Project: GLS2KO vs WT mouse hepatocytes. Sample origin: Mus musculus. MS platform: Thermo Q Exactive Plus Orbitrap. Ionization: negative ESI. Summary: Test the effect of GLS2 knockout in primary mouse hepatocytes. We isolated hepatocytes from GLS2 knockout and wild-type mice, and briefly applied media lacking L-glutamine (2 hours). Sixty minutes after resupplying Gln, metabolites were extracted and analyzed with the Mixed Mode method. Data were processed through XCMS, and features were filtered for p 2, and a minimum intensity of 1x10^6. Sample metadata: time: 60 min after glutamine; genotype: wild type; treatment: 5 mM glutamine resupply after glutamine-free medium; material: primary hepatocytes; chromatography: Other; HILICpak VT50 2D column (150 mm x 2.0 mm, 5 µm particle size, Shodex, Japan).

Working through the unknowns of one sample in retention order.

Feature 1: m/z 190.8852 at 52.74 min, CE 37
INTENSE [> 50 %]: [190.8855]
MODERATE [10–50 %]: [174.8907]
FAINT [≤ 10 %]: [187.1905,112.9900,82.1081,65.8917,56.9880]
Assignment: Likely inorganic or metal-containing ion.

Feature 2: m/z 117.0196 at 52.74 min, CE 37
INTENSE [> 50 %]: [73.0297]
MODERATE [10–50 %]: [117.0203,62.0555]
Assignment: The ion is C4H5O4-. A better scan would help confirm this. The spectrum may be mixed.
Peaks:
- m/z 73.0297 C3H5O2- (loss of CO2)
- m/z 117.0203 C4H5O4- precursor

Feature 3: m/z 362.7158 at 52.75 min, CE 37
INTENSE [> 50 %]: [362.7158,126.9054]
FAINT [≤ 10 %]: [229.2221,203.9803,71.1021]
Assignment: Likely inorganic or metal-containing ion.

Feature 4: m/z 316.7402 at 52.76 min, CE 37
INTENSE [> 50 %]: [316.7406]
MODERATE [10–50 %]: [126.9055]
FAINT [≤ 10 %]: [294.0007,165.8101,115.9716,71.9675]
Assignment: Likely inorganic or metal-containing ion.

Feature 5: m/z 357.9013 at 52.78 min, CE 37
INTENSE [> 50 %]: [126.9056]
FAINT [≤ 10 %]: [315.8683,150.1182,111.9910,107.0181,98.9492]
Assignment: Likely inorganic or metal-containing ion.

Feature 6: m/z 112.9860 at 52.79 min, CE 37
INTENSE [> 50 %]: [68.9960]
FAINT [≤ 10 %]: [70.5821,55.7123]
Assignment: Tentatively Trifluoroacetic acid, O=C(O)C(F)(F)F (C2HF3O2, [M-H]-). Likely class: Carboxylic acids and derivatives. A better scan would help confirm this.
Possible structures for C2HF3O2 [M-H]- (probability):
- Trifluoroacetic acid, O=C(O)C(F)(F)F: 0.59
- 2,2-difluoro-2-hydroxyacetyl fluoride, O=C(F)C(O)(F)F: 0.07
- none of these: 0.34
Peaks:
- m/z 68.9960 CF3- (loss of CO2)

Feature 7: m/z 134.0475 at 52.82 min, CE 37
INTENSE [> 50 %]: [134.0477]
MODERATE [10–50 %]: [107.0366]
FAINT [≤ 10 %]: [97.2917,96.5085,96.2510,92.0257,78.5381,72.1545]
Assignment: The ion is C5H4N5-.
Peaks:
- m/z 92.0257 C4H2N3- (loss of CH2N2)
- m/z 107.0366 C4H3N4- (loss of HCN)
- m/z 134.0477 C5H4N5- precursor

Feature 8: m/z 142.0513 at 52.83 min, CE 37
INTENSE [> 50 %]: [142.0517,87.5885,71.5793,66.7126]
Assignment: Ion formula probably C6H8NO3-. Another ion of the same compound would help confirm this. Some main peaks are unassigned, so the spectrum may be mixed.

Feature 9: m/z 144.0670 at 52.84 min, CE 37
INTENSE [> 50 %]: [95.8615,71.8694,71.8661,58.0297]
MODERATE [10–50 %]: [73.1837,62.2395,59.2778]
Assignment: The ion is C6H10NO3-. A better scan would help confirm this. Some main peaks are unassigned, so the spectrum may be mixed.

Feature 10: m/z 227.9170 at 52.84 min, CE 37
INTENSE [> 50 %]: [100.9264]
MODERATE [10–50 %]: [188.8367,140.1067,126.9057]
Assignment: Likely inorganic or metal-containing ion.

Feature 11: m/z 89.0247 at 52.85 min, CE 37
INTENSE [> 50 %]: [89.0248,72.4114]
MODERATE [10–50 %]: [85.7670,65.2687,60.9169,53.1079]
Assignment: The ion is C3H5O3-. A better scan would help confirm this. Some main peaks are unassigned, so the spectrum may be mixed.

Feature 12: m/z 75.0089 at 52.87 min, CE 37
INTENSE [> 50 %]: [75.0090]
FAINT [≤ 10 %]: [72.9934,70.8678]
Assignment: The ion is C2H3O3-. A better scan would help confirm this.

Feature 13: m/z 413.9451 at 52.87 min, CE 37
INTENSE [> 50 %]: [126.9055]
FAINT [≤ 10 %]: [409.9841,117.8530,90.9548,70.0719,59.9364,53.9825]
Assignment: Likely inorganic or metal-containing ion.

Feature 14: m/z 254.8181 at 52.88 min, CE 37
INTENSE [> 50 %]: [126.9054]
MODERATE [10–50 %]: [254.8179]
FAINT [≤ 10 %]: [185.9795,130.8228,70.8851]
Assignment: Likely inorganic or metal-containing ion.

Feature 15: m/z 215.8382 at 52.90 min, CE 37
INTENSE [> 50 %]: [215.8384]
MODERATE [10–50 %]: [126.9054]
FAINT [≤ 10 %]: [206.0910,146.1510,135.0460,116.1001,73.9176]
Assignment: Likely inorganic or metal-containing ion.

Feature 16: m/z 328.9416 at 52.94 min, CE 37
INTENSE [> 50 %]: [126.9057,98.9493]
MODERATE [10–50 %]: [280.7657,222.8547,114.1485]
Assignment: Likely inorganic or metal-containing ion.

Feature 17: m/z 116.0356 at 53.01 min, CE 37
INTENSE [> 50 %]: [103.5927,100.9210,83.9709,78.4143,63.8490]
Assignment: The ion is C4H6NO3-. A better scan would help confirm this. Some main peaks are unassigned, so the spectrum may be mixed.

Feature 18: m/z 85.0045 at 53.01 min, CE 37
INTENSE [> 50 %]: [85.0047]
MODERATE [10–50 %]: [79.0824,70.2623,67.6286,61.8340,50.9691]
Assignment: The ion is C2HN2O2-. A better scan would help confirm this. Some main peaks are unassigned, so the spectrum may be mixed.

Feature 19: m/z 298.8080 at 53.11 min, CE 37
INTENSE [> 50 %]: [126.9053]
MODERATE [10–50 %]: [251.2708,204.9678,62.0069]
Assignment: Likely inorganic or metal-containing ion.

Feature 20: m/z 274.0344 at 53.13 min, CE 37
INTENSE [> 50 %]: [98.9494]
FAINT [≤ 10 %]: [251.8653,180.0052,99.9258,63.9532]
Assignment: Likely inorganic or metal-containing ion.

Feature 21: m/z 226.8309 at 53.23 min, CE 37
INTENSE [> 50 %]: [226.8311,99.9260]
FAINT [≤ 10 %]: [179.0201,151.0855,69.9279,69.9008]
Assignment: Likely inorganic or metal-containing ion.

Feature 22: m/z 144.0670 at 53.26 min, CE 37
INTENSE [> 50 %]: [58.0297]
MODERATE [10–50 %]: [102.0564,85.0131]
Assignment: Tentatively 4-acetamidobutanoate, CC(=O)NCCCC(=O)O or a related isomer (C6H11NO3, [M-H]-).
Possible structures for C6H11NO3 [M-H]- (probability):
- 4-acetamidobutanoate, CC(=O)NCCCC(=O)O: 0.43
- 2-acetamidobutanoic acid, CCC(NC(C)=O)C(=O)O: 0.23
- none of these: 0.34
Peaks:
- m/z 58.0297 C2H4NO- (loss of C4H6O2)
- m/z 102.0564 C4H8NO2- (loss of C2H2O)

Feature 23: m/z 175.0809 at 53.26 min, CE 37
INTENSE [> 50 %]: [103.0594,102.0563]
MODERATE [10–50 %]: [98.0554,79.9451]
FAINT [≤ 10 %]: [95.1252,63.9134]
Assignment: The ion is C7H12NO4-. The selected precursor is its M+1 isotope peak.

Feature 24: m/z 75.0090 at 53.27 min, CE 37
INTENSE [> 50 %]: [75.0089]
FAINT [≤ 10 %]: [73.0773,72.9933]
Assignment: The ion is C2H3O3-. A better scan would help confirm this.

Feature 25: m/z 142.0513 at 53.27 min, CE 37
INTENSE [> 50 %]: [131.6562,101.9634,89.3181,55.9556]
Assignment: Ion formula probably C6H8NO3-. Another ion of the same compound would help confirm this. Some main peaks are unassigned, so the spectrum may be mixed.
